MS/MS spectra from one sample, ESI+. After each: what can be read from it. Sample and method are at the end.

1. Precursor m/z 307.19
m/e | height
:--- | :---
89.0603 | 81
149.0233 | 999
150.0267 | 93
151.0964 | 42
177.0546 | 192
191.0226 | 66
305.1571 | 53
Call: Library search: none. No confident formula. Fragments with one fitting formula: 89.0603 C4H9O2+. Retention 1660 s.

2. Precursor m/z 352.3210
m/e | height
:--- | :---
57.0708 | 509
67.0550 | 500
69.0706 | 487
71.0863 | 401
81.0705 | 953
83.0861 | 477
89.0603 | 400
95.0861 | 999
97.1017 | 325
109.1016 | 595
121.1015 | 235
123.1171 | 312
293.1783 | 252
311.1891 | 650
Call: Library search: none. No confident formula. Fragments with one fitting formula: 123.1171 C9H15+, 121.1015 C9H13+, 109.1016 C8H13+, 97.1017 C7H13+, 95.0861 C7H11+, 89.0603 C4H9O2+, 83.0861 C6H11+, 81.0705 C6H9+, 71.0863 C5H11+, 69.0706 C5H9+, 67.0550 C5H7+. Often a marker: 89.0603 (polyethylene glycol unit); isomers are possible. Retention 1661 s.

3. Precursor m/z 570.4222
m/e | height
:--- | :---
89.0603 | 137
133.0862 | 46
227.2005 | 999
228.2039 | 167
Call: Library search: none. No confident formula. Fragments with one fitting formula: 89.0603 C4H9O2+. Retention 1662 s.

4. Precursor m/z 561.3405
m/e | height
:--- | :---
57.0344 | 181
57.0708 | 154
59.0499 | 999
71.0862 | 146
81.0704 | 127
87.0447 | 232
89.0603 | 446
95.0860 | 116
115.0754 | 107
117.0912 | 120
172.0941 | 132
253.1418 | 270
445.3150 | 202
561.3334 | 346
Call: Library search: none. No confident formula. Fragments with one fitting formula: 117.0912 C6H13O2+, 95.0860 C7H11+, 89.0603 C4H9O2+, 87.0447 C4H7O2+, 81.0704 C6H9+, 71.0862 C5H11+, 59.0499 C3H7O+. Often a marker: 89.0603 (polyethylene glycol unit); isomers are possible. Retention 1658 s.

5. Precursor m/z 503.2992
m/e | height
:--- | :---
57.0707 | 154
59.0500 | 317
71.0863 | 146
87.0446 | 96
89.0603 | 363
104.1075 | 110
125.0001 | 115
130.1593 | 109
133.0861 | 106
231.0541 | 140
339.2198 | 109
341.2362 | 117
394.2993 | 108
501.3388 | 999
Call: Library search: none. No confident formula. Fragments with one fitting formula: 133.0861 C6H13O3+, 130.1593 C8H20N+, 104.1075 C5H14NO+, 89.0603 C4H9O2+, 87.0446 C4H7O2+, 71.0863 C5H11+, 57.0707 C4H9+. Often a marker: 89.0603 (polyethylene glycol unit); isomers are possible. Retention 1659 s.

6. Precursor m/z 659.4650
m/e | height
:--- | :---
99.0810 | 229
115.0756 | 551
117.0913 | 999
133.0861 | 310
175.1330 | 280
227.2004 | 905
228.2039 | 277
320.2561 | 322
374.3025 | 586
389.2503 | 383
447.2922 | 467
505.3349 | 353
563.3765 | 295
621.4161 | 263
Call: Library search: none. No confident formula. Fragments with one fitting formula: 133.0861 C6H13O3+, 117.0913 C6H13O2+, 115.0756 C6H11O2+, 99.0810 C6H11O+. Often a marker: 133.0861 (polyethylene glycol unit); isomers are possible. Retention 1662 s.

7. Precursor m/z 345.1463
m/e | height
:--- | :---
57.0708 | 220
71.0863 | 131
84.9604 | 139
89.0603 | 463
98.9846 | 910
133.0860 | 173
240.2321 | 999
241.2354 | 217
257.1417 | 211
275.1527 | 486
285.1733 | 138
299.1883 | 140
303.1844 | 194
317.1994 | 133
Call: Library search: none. No confident formula. Fragments with one fitting formula: 89.0603 C4H9O2+, 71.0863 C5H11+. Often a marker: 89.0603 (polyethylene glycol unit); isomers are possible. Retention 1658 s.

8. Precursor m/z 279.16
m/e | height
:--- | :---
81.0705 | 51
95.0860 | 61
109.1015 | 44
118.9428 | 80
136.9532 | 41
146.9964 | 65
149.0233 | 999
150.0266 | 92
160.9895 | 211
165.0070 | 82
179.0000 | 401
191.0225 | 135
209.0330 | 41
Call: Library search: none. No confident formula. Fragments with one fitting formula: 95.0860 C7H11+, 81.0705 C6H9+. Retention 1657 s.

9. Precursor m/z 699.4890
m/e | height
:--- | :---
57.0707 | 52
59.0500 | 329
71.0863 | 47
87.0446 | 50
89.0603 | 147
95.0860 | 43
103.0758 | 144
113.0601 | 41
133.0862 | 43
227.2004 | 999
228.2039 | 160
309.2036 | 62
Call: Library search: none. No confident formula. Fragments with one fitting formula: 103.0758 C5H11O2+, 89.0603 C4H9O2+, 87.0446 C4H7O2+, 59.0500 C3H7O+, 57.0707 C4H9+. Retention 1656 s.

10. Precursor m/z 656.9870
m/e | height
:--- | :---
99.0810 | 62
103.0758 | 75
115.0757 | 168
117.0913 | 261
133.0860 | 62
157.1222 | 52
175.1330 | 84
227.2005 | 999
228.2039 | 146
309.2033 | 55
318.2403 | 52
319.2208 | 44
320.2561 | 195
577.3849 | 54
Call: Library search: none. No confident formula. Fragments with one fitting formula: 117.0913 C6H13O2+, 115.0757 C6H11O2+, 103.0758 C5H11O2+, 99.0810 C6H11O+. Retention 1656 s.

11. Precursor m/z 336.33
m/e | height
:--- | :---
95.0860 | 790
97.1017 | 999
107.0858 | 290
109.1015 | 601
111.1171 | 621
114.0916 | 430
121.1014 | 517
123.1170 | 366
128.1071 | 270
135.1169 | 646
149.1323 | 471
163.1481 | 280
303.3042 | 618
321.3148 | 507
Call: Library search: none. No confident formula. Fragments with one fitting formula: 135.1169 C10H15+, 123.1170 C9H15+, 121.1014 C9H13+, 114.0916 C6H12NO+, 111.1171 C8H15+, 109.1015 C8H13+, 107.0858 C8H11+, 97.1017 C7H13+, 95.0860 C7H11+. Retention 1654 s.

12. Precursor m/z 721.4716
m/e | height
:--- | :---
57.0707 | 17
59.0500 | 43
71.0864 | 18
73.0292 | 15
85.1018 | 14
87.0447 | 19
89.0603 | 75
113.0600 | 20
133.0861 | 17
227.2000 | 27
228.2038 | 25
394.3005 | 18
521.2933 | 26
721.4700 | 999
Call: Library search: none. No confident formula. Fragments with one fitting formula: 113.0600 C6H9O2+, 89.0603 C4H9O2+, 87.0447 C4H7O2+, 85.1018 C6H13+, 73.0292 C3H5O2+, 71.0864 C5H11+, 59.0500 C3H7O+. Often a marker: 89.0603 (polyethylene glycol unit); isomers are possible. Retention 1663 s.

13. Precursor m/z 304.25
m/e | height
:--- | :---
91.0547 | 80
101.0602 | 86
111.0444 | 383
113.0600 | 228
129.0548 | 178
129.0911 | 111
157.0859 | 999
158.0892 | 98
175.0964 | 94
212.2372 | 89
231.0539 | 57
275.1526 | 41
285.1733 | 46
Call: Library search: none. No confident formula. Fragments with one fitting formula: 101.0602 C5H9O2+, 91.0547 C7H7+. Retention 1653 s.

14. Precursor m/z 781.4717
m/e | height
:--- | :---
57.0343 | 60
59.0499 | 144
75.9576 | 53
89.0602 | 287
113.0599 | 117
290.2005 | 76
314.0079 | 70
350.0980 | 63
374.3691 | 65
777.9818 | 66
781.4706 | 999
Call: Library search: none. No confident formula. Fragments with one fitting formula: 113.0599 C6H9O2+, 89.0602 C4H9O2+, 59.0499 C3H7O+, 57.0343 C3H5O+. Often a marker: 89.0602 (polyethylene glycol unit); isomers are possible. Retention 1658 s.

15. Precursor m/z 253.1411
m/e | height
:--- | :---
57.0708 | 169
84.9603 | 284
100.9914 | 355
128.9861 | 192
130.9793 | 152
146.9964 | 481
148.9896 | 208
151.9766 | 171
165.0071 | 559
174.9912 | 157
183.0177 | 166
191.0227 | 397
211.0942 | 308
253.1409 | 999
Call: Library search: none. No confident formula. Retention 1659 s.

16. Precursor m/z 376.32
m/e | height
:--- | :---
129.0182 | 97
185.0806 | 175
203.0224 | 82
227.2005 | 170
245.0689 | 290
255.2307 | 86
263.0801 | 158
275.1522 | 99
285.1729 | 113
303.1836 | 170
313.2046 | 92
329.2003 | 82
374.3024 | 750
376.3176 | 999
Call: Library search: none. No confident formula. Retention 1656 s.

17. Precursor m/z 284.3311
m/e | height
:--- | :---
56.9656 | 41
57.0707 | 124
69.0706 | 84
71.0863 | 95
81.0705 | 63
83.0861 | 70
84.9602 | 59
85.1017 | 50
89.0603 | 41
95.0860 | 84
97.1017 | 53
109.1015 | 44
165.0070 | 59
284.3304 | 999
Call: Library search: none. No confident formula. Fragments with one fitting formula: 85.1017 C6H13+, 83.0861 C6H11+, 81.0705 C6H9+, 71.0863 C5H11+, 69.0706 C5H9+, 57.0707 C4H9+. Retention 1654 s.

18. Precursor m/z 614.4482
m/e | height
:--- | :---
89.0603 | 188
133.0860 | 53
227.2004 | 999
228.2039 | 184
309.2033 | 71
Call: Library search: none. No confident formula. Fragments with one fitting formula: 89.0603 C4H9O2+. Often a marker: 89.0603 (polyethylene glycol unit); isomers are possible. Retention 1654 s.

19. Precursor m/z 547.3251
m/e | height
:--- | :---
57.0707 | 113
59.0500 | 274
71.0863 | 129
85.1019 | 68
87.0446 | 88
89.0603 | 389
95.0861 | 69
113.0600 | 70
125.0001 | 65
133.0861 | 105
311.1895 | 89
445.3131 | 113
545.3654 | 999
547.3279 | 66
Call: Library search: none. No confident formula. Fragments with one fitting formula: 133.0861 C6H13O3+, 113.0600 C6H9O2+, 95.0861 C7H11+, 89.0603 C4H9O2+, 87.0446 C4H7O2+, 85.1019 C6H13+, 71.0863 C5H11+, 59.0500 C3H7O+. Often a marker: 89.0603 (polyethylene glycol unit); isomers are possible. Retention 1661 s.

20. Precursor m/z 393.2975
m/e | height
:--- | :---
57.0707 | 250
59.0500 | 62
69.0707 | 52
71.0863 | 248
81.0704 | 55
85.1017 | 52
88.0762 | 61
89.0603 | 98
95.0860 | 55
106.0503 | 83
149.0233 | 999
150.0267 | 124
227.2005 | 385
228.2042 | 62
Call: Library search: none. No confident formula. Fragments with one fitting formula: 106.0503 C3H8NO3+, 95.0860 C7H11+, 89.0603 C4H9O2+, 88.0762 C4H10NO+, 85.1017 C6H13+, 81.0704 C6H9+, 71.0863 C5H11+, 69.0707 C5H9+, 59.0500 C3H7O+, 57.0707 C4H9+. Retention 1662 s.

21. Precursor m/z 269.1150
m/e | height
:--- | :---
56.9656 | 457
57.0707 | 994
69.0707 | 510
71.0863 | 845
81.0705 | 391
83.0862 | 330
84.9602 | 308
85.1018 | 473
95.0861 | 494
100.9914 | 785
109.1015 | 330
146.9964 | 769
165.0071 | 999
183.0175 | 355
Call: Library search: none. No confident formula. Fragments with one fitting formula: 109.1015 C8H13+, 95.0861 C7H11+, 85.1018 C6H13+, 83.0862 C6H11+, 81.0705 C6H9+, 71.0863 C5H11+, 69.0707 C5H9+, 57.0707 C4H9+. Retention 1661 s.

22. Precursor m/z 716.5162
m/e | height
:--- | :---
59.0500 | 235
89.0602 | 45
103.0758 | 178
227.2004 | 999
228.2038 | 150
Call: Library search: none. No confident formula. Fragments with one fitting formula: 103.0758 C5H11O2+, 59.0500 C3H7O+. Retention 1660 s.

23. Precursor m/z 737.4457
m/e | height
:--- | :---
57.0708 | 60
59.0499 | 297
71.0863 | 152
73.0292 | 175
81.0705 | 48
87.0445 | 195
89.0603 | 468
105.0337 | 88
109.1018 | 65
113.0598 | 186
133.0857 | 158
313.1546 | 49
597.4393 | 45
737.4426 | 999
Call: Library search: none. No confident formula. Fragments with one fitting formula: 113.0598 C6H9O2+, 109.1018 C8H13+, 89.0603 C4H9O2+, 87.0445 C4H7O2+, 81.0705 C6H9+, 73.0292 C3H5O2+, 71.0863 C5H11+, 59.0499 C3H7O+. Often a marker: 89.0603 (polyethylene glycol unit); isomers are possible. Retention 1656 s.

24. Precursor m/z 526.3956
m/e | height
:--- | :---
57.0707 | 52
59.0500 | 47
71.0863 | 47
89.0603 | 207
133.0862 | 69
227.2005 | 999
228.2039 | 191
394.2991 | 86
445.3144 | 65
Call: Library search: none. No confident formula. Fragments with one fitting formula: 133.0862 C6H13O3+, 89.0603 C4H9O2+. Often a marker: 89.0603 (polyethylene glycol unit); isomers are possible. Retention 1661 s.

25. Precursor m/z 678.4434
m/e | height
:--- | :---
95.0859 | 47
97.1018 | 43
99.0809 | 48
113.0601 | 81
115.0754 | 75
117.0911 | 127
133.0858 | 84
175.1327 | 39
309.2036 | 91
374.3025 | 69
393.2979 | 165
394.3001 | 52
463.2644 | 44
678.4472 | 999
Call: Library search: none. No confident formula. Fragments with one fitting formula: 117.0911 C6H13O2+, 113.0601 C6H9O2+, 99.0809 C6H11O+, 97.1018 C7H13+, 95.0859 C7H11+. Retention 1657 s.

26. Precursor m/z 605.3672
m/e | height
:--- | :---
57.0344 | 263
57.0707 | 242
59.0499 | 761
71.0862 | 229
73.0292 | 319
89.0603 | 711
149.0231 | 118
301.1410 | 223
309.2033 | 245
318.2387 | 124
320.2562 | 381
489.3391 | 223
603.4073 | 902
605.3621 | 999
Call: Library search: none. No confident formula. Fragments with one fitting formula: 89.0603 C4H9O2+, 73.0292 C3H5O2+, 71.0862 C5H11+, 59.0499 C3H7O+, 57.0707 C4H9+. Often a marker: 89.0603 (polyethylene glycol unit); isomers are possible. Retention 1659 s.

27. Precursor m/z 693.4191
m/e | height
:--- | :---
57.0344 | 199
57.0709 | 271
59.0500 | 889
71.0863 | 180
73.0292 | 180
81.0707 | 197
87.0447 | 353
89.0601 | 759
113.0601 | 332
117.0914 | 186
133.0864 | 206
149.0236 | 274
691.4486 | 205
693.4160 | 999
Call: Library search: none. No confident formula. Fragments with one fitting formula: 133.0864 C6H13O3+, 117.0914 C6H13O2+, 113.0601 C6H9O2+, 89.0601 C4H9O2+, 87.0447 C4H7O2+, 81.0707 C6H9+, 73.0292 C3H5O2+, 71.0863 C5H11+, 59.0500 C3H7O+. Often a marker: 133.0864 (polyethylene glycol unit), 89.0601 (polyethylene glycol unit); isomers are possible. Retention 1655 s.

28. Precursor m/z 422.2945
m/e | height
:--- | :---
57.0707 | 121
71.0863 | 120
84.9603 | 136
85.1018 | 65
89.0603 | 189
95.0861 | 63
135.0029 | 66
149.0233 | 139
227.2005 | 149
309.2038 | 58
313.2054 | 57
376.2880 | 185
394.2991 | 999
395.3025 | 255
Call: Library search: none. No confident formula. Fragments with one fitting formula: 95.0861 C7H11+, 89.0603 C4H9O2+, 85.1018 C6H13+, 71.0863 C5H11+. Often a marker: 89.0603 (polyethylene glycol unit); isomers are possible. Retention 1660 s.

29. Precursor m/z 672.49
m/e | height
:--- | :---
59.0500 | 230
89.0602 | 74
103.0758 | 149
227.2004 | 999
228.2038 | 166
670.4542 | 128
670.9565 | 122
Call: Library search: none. No confident formula. Fragments with one fitting formula: 103.0758 C5H11O2+, 89.0602 C4H9O2+, 59.0500 C3H7O+. Retention 1654 s.

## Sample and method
Source: Theonella swinhoei
Instrument: Q Exactive
Preparation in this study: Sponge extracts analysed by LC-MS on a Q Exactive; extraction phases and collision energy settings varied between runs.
Data set: Theonella swinhoei (white chemotype)
Accession: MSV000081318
